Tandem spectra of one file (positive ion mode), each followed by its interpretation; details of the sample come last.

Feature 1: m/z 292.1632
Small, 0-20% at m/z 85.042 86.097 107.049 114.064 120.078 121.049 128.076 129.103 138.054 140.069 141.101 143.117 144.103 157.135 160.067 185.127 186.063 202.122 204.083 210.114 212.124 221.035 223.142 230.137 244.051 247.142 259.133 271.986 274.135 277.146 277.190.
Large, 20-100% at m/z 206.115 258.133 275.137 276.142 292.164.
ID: Mass differences fit NH3 to 275.137. Low-mass fragments fit 129.103 C6H13N2O+, 86.097 C5H12N+. Possible markers: 86.097 (leucine or isoleucine immonium). Retention 0.9 min.

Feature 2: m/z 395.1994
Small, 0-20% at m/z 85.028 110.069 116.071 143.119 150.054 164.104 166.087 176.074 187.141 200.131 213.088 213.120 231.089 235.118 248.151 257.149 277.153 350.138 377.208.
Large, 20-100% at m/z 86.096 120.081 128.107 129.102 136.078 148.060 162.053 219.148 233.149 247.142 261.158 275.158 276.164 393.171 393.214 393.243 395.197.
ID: Mass differences fit C6H10O5 to 233.149. Low-mass fragments fit 120.081 C8H10N+, 116.071 C5H10NO2+, 86.096 C5H12N+, 85.028 C4H5O2+. Possible markers: 120.081 (phenylalanine immonium), 86.096 (leucine or isoleucine immonium). Retention 2.3 min.

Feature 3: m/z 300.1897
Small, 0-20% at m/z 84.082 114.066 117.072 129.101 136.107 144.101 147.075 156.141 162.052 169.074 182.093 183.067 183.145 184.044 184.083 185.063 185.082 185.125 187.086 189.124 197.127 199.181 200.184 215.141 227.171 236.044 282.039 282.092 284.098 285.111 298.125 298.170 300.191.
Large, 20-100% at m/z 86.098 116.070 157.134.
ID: Best ion formula, uncertain: C14H26N3O4+. Likely class: Carboxylic acids and derivatives. Retention 2.3 min.
Peak assignments: 84.082 C5H10N+ | 114.066 C4H8N3O+ loss of C10H18O3 | 116.070 C5H10NO2+ loss of C9H16N2O2 | 129.101 C6H13N2O+ loss of C8H13NO3 | 136.107 C4H14N3O2+ loss of C10H12O2 | 144.101 C7H14NO2+ loss of C7H12N2O2 | 147.075 C5H11N2O3+ loss of C9H15NO | 157.134 C8H17N2O+ loss of C6H9NO3 | 169.074 C11H9N2+ loss of C3H17NO4 | 187.086 C11H11N2O+ loss of C3H15NO3 | 189.124 C8H17N2O3+ loss of C6H9NO | 197.127 C10H17N2O2+ loss of C4H9NO2 | 300.191 C14H26N3O4+ (precursor)
Structure candidates for C14H25N3O4 [M+H]+, most likely first: Leu-Ala-Pro, CC(C)CC(N)C(=O)NC(C)C(=O)N1CCCC1C(=O)O: 19% | Ala-Leu-Pro, CC(C)CC(NC(=O)C(C)N)C(=O)N1CCCC1C(=O)O: 11% | Ile-Ala-Pro, CCC(C)C(N)C(=O)NC(C)C(=O)N1CCCC1C(=O)O: 9% | Ala-Ile-Pro, CCC(C)C(NC(=O)C(C)N)C(=O)N1CCCC1C(=O)O: 8% | other: 53%

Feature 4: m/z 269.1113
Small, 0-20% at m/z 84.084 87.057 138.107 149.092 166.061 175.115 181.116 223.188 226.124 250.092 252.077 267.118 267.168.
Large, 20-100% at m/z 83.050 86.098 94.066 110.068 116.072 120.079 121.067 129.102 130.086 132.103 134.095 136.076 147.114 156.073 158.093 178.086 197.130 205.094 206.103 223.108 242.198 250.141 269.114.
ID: Candidate ion formulas, none certain: C12H17N2O5+ 0.76. The first would be C12H16N2O5 as [M+H]+. If C12H17N2O5+: peaks explained: 223.108 C11H15N2O3+, 205.094 C11H13N2O2+, 178.086 C10H12NO2+, 149.092 C5H13N2O3+, 136.076 C8H10NO+, 134.095 C9H12N+, 130.086 C6H12NO2+, 129.102 C6H13N2O+, 120.079 C8H10N+, 94.066 C6H8N+, 83.050 C5H7O+. Mass differences fit CH2O2 + H2O to 205.094. Retention 2.4 min.

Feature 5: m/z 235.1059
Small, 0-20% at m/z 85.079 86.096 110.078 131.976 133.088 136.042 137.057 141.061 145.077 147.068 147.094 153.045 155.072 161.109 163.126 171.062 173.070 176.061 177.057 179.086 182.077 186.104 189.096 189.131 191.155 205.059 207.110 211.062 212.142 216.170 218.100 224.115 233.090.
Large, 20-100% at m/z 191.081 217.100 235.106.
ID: Best ion formula, uncertain: C12H15N2O3+. Retention 3.0 min.

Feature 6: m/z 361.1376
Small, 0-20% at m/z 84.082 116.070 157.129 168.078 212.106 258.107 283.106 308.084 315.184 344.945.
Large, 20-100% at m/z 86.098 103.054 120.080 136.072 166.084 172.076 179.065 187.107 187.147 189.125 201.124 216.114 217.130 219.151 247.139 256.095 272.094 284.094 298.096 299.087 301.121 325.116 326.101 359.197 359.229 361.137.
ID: Best ion formula, uncertain: C18H21N2O6+. This scan alone may not settle the call. Retention 3.1 min.

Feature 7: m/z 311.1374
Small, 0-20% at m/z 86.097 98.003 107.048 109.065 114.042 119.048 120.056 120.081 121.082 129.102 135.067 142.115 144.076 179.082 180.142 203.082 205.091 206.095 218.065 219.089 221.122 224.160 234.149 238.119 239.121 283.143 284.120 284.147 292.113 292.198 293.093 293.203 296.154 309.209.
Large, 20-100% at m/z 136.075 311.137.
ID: Likely formula C18H18N2O3 ([M+H]+, ion C18H19N2O3+). Retention 3.1 min.
Peak assignments: 107.048 C7H7O+ | 109.065 C7H9O+ | 119.048 C8H7O+ loss of C10H12N2O2 | 120.081 C8H10N+ loss of C10H9NO3 | 129.102 C6H13N2O+ loss of C12H6O2 | 136.075 C8H10NO+ loss of C10H9NO2 | 179.082 C9H11N2O2+ loss of C9H8O | 219.089 C15H11N2+ loss of C3H8O3 | 283.143 C17H19N2O2+ loss of CO | 311.137 C18H19N2O3+ (precursor)
Structure candidates, most likely first: cyclo(L-Tyr-Phe), O=C1NC(Cc2ccc(O)cc2)C(=O)NC1Cc1ccccc1 as [M+H]+: 29% | Tyr-Phe, NC(Cc1ccc(O)cc1)C(=O)NC(Cc1ccccc1)C(=O)O as [M+H-H2O]+: 8% | other: 63%

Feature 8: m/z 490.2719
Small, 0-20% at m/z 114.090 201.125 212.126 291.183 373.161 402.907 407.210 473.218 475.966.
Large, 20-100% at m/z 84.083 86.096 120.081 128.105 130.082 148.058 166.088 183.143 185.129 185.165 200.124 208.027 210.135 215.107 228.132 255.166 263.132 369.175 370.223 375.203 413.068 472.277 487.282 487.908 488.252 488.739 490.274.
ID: Low-mass fragments fit 120.081 C8H10N+, 86.096 C5H12N+. Possible markers: 120.081 (phenylalanine immonium), 86.096 (leucine or isoleucine immonium). Retention 3.3 min.

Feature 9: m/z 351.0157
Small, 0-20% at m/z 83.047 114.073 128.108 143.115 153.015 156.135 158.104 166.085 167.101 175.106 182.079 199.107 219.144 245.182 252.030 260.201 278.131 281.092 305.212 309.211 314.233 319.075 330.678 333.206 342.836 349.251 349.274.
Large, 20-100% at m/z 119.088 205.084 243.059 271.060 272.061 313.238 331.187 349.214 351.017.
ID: Best ion formula, uncertain: C15H11O8S+. Much of the strong signal is not assigned to this ion. Retention 3.7 min.

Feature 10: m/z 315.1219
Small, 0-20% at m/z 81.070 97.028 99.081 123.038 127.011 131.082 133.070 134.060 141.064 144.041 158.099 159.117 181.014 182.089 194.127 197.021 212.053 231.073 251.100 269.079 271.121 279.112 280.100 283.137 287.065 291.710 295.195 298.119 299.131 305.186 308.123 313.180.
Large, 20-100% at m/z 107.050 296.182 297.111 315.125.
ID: Best ion formula, uncertain: C18H19O5+. Retention 3.8 min.

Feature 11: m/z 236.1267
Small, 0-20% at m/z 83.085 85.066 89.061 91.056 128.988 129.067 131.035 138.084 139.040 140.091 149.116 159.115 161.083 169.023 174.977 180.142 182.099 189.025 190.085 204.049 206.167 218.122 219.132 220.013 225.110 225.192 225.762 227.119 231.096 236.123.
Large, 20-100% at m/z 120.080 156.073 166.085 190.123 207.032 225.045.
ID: Likely formula C13H17NO3 ([M+H]+, ion C13H18NO3+). Retention 3.9 min.

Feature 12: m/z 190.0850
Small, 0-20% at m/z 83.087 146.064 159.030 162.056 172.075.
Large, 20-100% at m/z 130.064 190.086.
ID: Tentatively Indole-3-propionic acid, O=C(O)CCc1c[nH]c2ccccc12 (C11H11NO2, [M+H]+). Retention 3.9 min.
Peak assignments: 130.064 C9H8N+ loss of C2H4O2 | 172.075 C11H10NO+ loss of H2O | 190.086 C11H12NO2+ (precursor)
Structure candidates for C11H11NO2 [M+H]+, most likely first: Indole-3-propionic acid, O=C(O)CCc1c[nH]c2ccccc12: 61% | other: 39%

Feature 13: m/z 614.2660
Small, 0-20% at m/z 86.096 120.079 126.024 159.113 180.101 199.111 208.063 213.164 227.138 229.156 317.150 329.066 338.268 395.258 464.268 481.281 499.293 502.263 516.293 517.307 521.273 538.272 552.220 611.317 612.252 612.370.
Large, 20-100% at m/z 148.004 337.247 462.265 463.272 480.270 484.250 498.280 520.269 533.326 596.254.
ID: Best ion formula, uncertain: C26H48NO11S2+. Another ion of the same compound would help confirm this. Retention 4.1 min.
Peak assignments: 86.096 C5H12N+ | 120.079 C8H10N+ | 148.004 C4H6NO3S+ | 180.101 C10H14NO2+ | 199.111 C14H15O+ | 208.063 C7H14NO4S+ | 213.164 C16H21+ | 229.156 C16H21O+ | 317.150 C22H21O2+ | 338.268 C20H36NO3+ | 395.258 C23H39O3S+ | 463.272 C23H43O7S+ loss of C3H5NO4S | 481.281 C23H45O8S+ loss of C3H3NO3S | 499.293 C23H47O9S+ loss of C3HNO2S | 596.254 C26H46NO10S2+ loss of H2O

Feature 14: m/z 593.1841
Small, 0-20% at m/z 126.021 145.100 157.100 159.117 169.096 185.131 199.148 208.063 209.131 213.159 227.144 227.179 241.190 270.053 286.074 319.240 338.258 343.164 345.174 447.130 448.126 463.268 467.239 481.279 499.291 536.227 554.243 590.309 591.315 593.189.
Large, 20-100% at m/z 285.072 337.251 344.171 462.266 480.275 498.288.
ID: Best ion formula, uncertain: C28H33O14+. Much of the strong signal is not assigned to this ion. Retention 4.1 min.

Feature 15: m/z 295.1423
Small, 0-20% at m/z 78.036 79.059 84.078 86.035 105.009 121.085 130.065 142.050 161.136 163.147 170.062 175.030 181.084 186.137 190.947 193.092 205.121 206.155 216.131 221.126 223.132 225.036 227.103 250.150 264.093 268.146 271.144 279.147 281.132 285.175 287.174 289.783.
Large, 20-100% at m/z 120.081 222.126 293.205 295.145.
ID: Best ion formula, uncertain: C18H19N2O2+. This scan alone may not settle the call. Retention 4.1 min.

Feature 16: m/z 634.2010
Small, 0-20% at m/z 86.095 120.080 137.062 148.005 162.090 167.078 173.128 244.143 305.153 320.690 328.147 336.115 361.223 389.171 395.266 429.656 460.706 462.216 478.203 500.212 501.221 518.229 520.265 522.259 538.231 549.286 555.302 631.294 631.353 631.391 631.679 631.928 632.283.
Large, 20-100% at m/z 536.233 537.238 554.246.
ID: Mass differences fit SO3 to 554.246. Low-mass fragments fit 86.095 C5H12N+. Retention 4.1 min.

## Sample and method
Organism: Mus musculus
MS platform: maXis
Preparation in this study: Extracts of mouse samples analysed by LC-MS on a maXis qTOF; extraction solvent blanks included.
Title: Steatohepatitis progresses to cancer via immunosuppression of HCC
